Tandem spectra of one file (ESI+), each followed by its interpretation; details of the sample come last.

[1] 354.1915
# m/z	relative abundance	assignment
93.0698	26.60	C7H9+
95.0492	59.77	C6H7O+
95.0856	25.95	C7H11+
99.0441	53.49	C5H7O2+
105.0699	30.91	C8H9+
117.0698	53.28	C9H9+
131.0856	51.50	C10H11+
133.1011	75.68	C10H13+
145.0650	34.61	C10H9O+
149.0597	59.51	C9H9O2+
157.1013	31.14	C12H13+
163.0755	80.36	C10H11O2+
175.1117	100.00	C12H15O+
235.1331	84.82	C14H19O3+
The ion is C18H28NO6+. This scan alone may not settle the call. Confidence 0.93. RT = 187 s

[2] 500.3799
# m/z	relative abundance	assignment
57.0340	6.84	C3H5O+
59.0496	100.00	C3H7O+
60.0530	3.01
115.0753	3.12
117.0910	36.40	C6H13O2+
175.1330	14.07	C9H19O3+
233.1747	4.63	C12H25O4+
[M+NH4]+ of C24H50O9, probably PPG (8), CC(O)COC(C)COC(C)COC(C)COC(C)COC(C)COC(C)COC(C)CO. Likely class: Organooxygen compounds. Confidence 0.72. RT = 187 s.
Candidates for C24H50O9 [M+NH4]+, with the chance of each: PPG (8), CC(O)COC(C)COC(C)COC(C)COC(C)COC(C)COC(C)COC(C)CO, p=0.72 | CC(O)COC(C)COC(C)COC(C)COCC(C)OCC(C)OCC(C)OCC(C)O, p=0.06 | other, p=0.22

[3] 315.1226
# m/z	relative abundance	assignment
81.0701	3.32
105.0335	16.28	C7H5O+
149.0599	100.00	C9H9O2+
150.0632	8.47
153.0699	3.07
209.0598	55.66	C14H9O2+
210.0632	9.04
253.0859	42.87	C16H13O3+ (C2H6O2 lost)
254.0893	7.77
[M+H]+ of C18H18O5; a weak lead is Diethylene glycol dibenzoate, O=C(OCCOCCOC(=O)c1ccccc1)c1ccccc1 or something close to it. Confidence 0.54. RT = 188 s

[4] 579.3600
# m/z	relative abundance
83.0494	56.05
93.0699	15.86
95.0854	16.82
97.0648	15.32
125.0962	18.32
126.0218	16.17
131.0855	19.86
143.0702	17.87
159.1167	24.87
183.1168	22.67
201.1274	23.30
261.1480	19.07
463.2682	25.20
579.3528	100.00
By mass alone: 159.1167 C12H15+, 131.0855 C10H11+, 95.0854 C7H11+, 93.0699 C7H9+, 83.0494 C5H7O+. RT = 188 s

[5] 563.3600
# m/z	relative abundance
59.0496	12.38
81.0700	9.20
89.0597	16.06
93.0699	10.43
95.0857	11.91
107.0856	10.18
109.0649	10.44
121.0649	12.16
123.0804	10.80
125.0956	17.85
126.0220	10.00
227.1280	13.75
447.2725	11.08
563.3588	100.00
Candidate ion formulas, none certain: C32H51O8+ (score 0.36, explains 95%). By mass alone: 107.0856 C8H11+, 95.0857 C7H11+, 93.0699 C7H9+, 89.0597 C4H9O2+, 81.0700 C6H9+, 59.0496 C3H7O+. Commonly read as 89.0597 (polyethylene glycol unit), though other structures fit. RT = 188 s

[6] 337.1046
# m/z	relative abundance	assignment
81.0701	6.22	C6H9+
93.0702	5.10	C7H9+
95.0854	4.94	C7H11+
101.0596	5.85	C5H9O2+
105.0334	4.44	C7H5O+
107.0854	4.06	C8H11+
109.0648	5.18	C7H9O+
109.1012	4.12	C8H13+
123.0806	4.10	C8H11O+
125.0958	5.63	C8H13O+
147.1168	4.64	C11H15+
149.0590	4.98	C9H9O2+
211.0945	5.41
337.1045	100.00	C15H22KO6+ precursor
Tentative composition C15H22KO6+. This scan alone may not settle the call. Confidence 0.84. RT = 189 s

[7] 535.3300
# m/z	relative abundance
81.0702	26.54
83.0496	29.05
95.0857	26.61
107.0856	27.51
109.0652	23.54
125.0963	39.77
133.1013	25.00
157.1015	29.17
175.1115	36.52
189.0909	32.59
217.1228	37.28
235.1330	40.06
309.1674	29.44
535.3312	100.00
By mass alone: 157.1015 C12H13+, 133.1013 C10H13+, 125.0963 C8H13O+, 109.0652 C7H9O+, 107.0856 C8H11+, 95.0857 C7H11+, 83.0496 C5H7O+, 81.0702 C6H9+. RT = 190 s

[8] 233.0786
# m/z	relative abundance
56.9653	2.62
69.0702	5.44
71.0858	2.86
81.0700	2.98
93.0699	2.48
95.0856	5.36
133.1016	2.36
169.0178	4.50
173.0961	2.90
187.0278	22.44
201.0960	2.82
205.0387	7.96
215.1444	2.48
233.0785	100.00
Ion C11H14NaO4+, likely [M+Na]+ of C11H14O4; structure open. RT = 190 s

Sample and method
Organism or sample type: Homo sapiens
Acquired on: Q Exactive
Method: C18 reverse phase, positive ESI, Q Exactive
Extract: ethanol-water (9:1)
Time: day 1
Accession: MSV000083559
